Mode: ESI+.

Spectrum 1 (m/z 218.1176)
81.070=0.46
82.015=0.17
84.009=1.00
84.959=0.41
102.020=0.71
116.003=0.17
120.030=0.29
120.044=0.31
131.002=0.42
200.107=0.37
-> Tentative composition C13H16NO2+. Much of the strong signal is not assigned to this ion. Observed at 21.1 min.

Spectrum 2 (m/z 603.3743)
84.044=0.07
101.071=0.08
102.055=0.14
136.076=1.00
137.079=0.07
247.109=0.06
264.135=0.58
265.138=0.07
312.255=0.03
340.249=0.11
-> Tentative composition C32H51N4O7+. Confidence 0.86. Observed at 20.4 min.
Assigned peaks: 84.044: C4H6NO+; 101.071: C4H9N2O+; 102.055: C4H8NO2+; 136.076: C8H10NO+; 247.109: C13H15N2O3+; 264.135: C13H18N3O3+; 340.249: C19H34NO4+

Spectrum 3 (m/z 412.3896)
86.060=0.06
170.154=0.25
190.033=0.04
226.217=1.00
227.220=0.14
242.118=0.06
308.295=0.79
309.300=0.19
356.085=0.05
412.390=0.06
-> Ion C24H50N3O2+, likely [M+H]+ of C24H49N3O2; structure open. Confidence 0.88. Observed at 20.0 min.
Assigned peaks: 86.060: C4H8NO+; 170.154: C10H20NO+; 226.217: C14H28NO+ (loss of C10H22N2O); 308.295: C20H38NO+ (loss of C4H12N2O); 412.390: precursor

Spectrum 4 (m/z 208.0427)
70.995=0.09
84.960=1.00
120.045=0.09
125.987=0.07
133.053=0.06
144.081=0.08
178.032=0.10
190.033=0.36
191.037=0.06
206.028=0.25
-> Ion C10H10NO2S+, likely [M+H]+ of C10H9NO2S; structure open. Much of the strong signal is not assigned to this ion. Observed at 21.2 min.

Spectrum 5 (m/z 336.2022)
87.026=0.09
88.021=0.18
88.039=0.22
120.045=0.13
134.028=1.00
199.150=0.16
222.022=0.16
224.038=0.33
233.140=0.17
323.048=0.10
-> Low-mass fragments fit 88.039 C3H6NO2+. Observed at 20.8 min.

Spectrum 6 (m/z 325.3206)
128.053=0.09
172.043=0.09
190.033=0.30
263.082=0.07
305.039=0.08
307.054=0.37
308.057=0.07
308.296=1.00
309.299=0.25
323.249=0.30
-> Ion C20H41N2O+, likely [M+H]+ of C20H40N2O; structure open. Much of the strong signal is not assigned to this ion. Observed at 20.2 min.

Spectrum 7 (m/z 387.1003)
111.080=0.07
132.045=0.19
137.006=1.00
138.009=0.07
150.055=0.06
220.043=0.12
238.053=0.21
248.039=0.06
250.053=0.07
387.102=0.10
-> Ion C19H19N2O5S+, likely [M+H]+ of C19H18N2O5S; structure open. Confidence 0.78. Observed at 21.7 min.
Assigned peaks: 111.080: C7H11O+; 132.045: C8H6NO+; 137.006: C7H5OS+; 150.055: C8H8NO2+; 220.043: C11H10NO2S+ (loss of C8H9NO3); 238.053: C11H12NO3S+ (loss of C8H7NO2); 248.039: C12H10NO3S+ (loss of C7H9NO2); 250.053: C12H12NO3S+ (loss of C7H7NO2); 387.102: precursor

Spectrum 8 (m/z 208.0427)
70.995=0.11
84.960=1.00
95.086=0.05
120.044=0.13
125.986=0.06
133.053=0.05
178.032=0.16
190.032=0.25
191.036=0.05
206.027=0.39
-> Ion C10H10NO2S+, likely [M+H]+ of C10H9NO2S; structure open. Observed at 19.7 min.

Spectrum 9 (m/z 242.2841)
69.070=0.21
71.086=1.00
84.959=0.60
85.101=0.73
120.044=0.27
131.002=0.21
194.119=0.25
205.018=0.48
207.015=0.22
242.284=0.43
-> Ion formula C16H36N+; adduct and structure open. Much of the strong signal is not assigned to this ion. Observed at 20.8 min.

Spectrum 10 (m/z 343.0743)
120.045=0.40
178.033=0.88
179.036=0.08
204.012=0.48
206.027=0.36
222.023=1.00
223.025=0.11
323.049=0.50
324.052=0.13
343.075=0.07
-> Ion C17H15N2O4S+, likely [M+H]+ of C17H14N2O4S; structure open. Confidence 0.75. Observed at 20.7 min.
Assigned peaks: 120.045: C7H6NO+; 178.033: C9H8NOS+ (loss of C8H7NO3); 204.012: C10H6NO2S+ (loss of C7H9NO2); 206.027: C10H8NO2S+ (loss of C7H7NO2); 222.023: C10H8NO3S+ (loss of C7H7NO); 343.075: precursor

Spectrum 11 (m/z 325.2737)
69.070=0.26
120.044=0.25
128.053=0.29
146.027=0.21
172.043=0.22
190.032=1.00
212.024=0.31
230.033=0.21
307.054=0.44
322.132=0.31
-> Low-mass fragments fit 69.070 C5H9+. Observed at 20.6 min.

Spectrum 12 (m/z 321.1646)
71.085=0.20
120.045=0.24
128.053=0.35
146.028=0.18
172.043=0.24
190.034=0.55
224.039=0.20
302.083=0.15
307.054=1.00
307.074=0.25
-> Low-mass fragments fit 71.085 C5H11+. Observed at 20.4 min.

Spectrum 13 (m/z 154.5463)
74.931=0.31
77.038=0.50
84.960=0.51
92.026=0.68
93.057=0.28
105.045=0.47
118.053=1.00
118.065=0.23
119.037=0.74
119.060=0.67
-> Unknown. Observed at 21.2 min.

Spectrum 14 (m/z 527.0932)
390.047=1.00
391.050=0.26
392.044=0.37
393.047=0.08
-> Candidate ion formulas, none certain: C25H23N2O7S2+ 0.25. Observed at 21.3 min.

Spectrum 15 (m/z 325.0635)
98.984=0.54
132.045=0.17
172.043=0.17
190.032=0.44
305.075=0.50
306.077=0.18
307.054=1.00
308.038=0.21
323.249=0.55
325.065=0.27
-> Ion C17H13N2O3S+, likely [M+H]+ of C17H12N2O3S; structure open. Observed at 19.5 min.

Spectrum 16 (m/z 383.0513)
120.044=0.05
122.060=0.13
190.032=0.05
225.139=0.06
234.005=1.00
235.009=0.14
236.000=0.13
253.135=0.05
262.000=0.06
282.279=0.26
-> Candidate ion formulas, none certain: C19H15N2O3S2+ 0.27. Low-mass fragments fit 122.060 C7H8NO+. Observed at 19.5 min.

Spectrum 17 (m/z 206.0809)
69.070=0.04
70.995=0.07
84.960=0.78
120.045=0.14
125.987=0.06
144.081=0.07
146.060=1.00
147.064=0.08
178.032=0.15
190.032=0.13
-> Probably not a sample metabolite as such: calcium adduct ion, CaC5H16N3O3+. Confidence 0.82. Observed at 20.2 min.

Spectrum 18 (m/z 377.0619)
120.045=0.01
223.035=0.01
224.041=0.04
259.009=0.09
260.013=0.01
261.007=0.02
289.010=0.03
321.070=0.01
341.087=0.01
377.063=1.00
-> Candidate ion formulas, none certain: C11H18N2NaO9S+ 0.51. The first would be C11H18N2O9S as [M+Na]+. Assuming C11H18N2NaO9S+: main product ions: 289.010 C7H10N2NaO7S+, 261.007 C9H9O7S+, 224.041 C6H10NO8+, 223.035 C9H7N2O5+, 120.045 C7H6NO+. Observed at 21.2 min.

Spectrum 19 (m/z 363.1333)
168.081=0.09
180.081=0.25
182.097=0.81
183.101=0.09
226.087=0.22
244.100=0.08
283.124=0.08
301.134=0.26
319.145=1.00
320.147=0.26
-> Ion C21H19N2O4+, likely [M+H]+ of C21H18N2O4; structure open. Confidence 0.72. Observed at 20.7 min.
Assigned peaks: 168.081: C12H10N+ (loss of C9H9NO4); 180.081: C13H10N+ (loss of C8H9NO4); 182.097: C13H12N+ (loss of C8H7NO4); 226.087: C14H12NO2+ (loss of C7H7NO2); 283.124: C20H15N2+ (loss of CH4O4); 301.134: C20H17N2O+ (loss of CH2O3); 319.145: C20H19N2O2+ (loss of CO2)

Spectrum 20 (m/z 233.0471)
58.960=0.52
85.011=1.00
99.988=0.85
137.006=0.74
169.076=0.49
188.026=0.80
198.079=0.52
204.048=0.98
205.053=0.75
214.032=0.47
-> Ion C12H10ClN2O+, likely [M+H]+ of C12H9ClN2O; structure open. Much of the strong signal is not assigned to this ion. Observed at 19.5 min.

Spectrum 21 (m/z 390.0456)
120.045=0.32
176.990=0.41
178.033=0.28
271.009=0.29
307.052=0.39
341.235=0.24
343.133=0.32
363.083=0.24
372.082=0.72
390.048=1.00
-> Unknown. Observed at 21.4 min.

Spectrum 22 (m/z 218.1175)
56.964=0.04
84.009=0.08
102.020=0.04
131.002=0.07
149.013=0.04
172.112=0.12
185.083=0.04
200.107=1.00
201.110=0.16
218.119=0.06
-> Tentative composition C13H16NO2+. The call may need more than this one scan. Confidence 0.79. Observed at 20.6 min.
Chance of each structure for C13H15NO2 [M+H]+: 4-(1H-indol-3-yl)-3-methylbutanoic acid, CC(CC(=O)O)Cc1c[nH]c2ccccc12, p=0.11; 1-hydroxy-1-(1H-indol-3-yl)-3-methylbutan-2-one, CC(C)C(=O)C(O)c1c[nH]c2ccccc12, p=0.08; something else, p=0.81
Assigned peaks: 172.112: C12H14N+ (loss of CH2O2); 200.107: C13H14NO+ (loss of H2O); 218.119: precursor

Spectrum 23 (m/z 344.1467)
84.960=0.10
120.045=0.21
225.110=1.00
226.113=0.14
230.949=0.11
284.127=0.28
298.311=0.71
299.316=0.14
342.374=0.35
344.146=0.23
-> Tentative composition C17H23NNaO5+. Observed at 20.5 min.

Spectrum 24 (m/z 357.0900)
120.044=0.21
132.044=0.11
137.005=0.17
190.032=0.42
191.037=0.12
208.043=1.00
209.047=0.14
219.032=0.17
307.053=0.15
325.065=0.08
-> Ion C18H17N2O4S+, likely [M+H]+ of C18H16N2O4S; structure open. Confidence 0.76. Observed at 19.7 min.
Assigned peaks: 120.044: C7H6NO+; 132.044: C8H6NO+; 137.005: C7H5OS+; 190.032: C10H8NOS+ (loss of C8H9NO3); 208.043: C10H10NO2S+ (loss of C8H7NO2); 307.053: C17H11N2O2S+ (loss of CH6O2); 325.065: C17H13N2O3S+ (loss of CH4O)

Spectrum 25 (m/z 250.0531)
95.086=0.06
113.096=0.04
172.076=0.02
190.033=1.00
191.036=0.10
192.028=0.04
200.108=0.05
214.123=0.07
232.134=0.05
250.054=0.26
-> Tentative composition C12H12NO3S+. Confidence 0.61. Observed at 19.9 min.
Assigned peaks: 190.033: C10H8NOS+ (loss of C2H4O2); 250.054: precursor

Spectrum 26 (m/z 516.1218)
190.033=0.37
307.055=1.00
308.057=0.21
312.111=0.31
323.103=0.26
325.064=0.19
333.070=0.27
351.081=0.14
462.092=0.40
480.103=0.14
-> Candidate ion formulas, none certain: C27H22N3O6S+ 0.38. Losses from the precursor: 2 H2O to 480.103, 3 H2O to 462.092. Observed at 21.1 min.

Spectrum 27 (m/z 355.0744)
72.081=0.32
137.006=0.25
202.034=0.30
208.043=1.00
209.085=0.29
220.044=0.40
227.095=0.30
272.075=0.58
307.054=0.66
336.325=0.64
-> Low-mass fragments fit 72.081 C4H10N+. Observed at 20.2 min.

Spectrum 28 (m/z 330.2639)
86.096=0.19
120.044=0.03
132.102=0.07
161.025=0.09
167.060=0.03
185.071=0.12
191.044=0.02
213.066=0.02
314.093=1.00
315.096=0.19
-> Ion formula C18H36NO4+; adduct and structure open. This scan alone may not settle the call. Much of the strong signal is not assigned to this ion. Observed at 21.3 min.

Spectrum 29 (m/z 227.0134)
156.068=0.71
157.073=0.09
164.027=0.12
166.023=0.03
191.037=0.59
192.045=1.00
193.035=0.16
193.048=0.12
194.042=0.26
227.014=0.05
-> [M+H]+ of C10H8Cl2N2; best candidate, uncertain: aminopyrrolnitrin, Nc1c(Cl)cccc1-c1c[nH]cc1Cl. Confidence 0.70. Observed at 19.6 min.
Chance of each structure for C10H8Cl2N2 [M+H]+: aminopyrrolnitrin, Nc1c(Cl)cccc1-c1c[nH]cc1Cl, p=0.70; something else, p=0.30
Assigned peaks: 164.027: C9H7ClN+ (loss of CH2ClN); 191.037: C10H8ClN2+ (loss of HCl); 192.045: C10H9ClN2+•; 227.014: precursor

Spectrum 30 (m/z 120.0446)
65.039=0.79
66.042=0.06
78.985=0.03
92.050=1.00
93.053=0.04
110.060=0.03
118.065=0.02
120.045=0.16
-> Likely 2-Aminobenzoic acid, Nc1ccccc1C(=O)O or a close isomer (C7H7NO2, [M+H-H2O]+). Confidence 0.75. Observed at 20.0 min.
Chance of each structure for C7H7NO2 [M+H-H2O]+: 2-Aminobenzoic acid, Nc1ccccc1C(=O)O, p=0.47; something else, p=0.53
Assigned peaks: 65.039: C5H5+ (loss of C2HNO); 92.050: C6H6N+ (loss of CO); 120.045: precursor

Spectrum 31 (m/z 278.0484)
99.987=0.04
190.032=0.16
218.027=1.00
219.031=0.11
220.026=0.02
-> Ion C13H12NO4S+, likely [M+H]+ of C13H11NO4S; structure open. Confidence 0.80. Observed at 19.8 min.
Assigned peaks: 190.032: C10H8NOS+ (loss of C3H4O3); 218.027: C11H8NO2S+ (loss of C2H4O2)

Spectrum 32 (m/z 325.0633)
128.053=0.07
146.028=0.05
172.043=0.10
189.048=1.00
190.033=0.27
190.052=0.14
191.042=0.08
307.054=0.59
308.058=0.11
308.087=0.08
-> Candidate ion formulas, none certain: C17H13N2O3S+ 0.79. The first would be C17H12N2O3S as [M+H]+. Assuming C17H13N2O3S+: main product ions: 307.054 C17H11N2O2S+, 190.033 C10H8NOS+, 189.048 C10H9N2S+. Losses from the precursor: H2O to 307.054. Observed at 21.4 min.

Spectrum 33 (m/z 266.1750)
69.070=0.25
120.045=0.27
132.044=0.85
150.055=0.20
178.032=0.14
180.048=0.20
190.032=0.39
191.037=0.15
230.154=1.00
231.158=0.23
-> Ion C15H24NO3+, likely [M+H]+ of C15H23NO3; structure open. Confidence 0.72. Observed at 19.5 min.
Assigned peaks: 69.070: C5H9+ (loss of C10H15NO3); 120.045: C7H6NO+ (loss of C8H18O2); 132.044: C8H6NO+ (loss of C7H18O2); 150.055: C8H8NO2+ (loss of C7H16O); 230.154: C15H20NO+ (loss of 2 H2O)

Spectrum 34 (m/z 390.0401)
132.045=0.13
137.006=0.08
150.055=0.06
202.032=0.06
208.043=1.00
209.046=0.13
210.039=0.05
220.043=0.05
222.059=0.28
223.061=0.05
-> Candidate ion formulas, none certain: C15H17ClNO7S+ 0.11. Observed at 19.8 min.

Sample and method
Sample origin: Pseudomonas protegens
Mass spectrometer: maXis
Preparation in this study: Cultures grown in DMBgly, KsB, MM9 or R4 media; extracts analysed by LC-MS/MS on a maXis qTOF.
Sample metadata: medium: DMBgly; strain: Pf5
Title: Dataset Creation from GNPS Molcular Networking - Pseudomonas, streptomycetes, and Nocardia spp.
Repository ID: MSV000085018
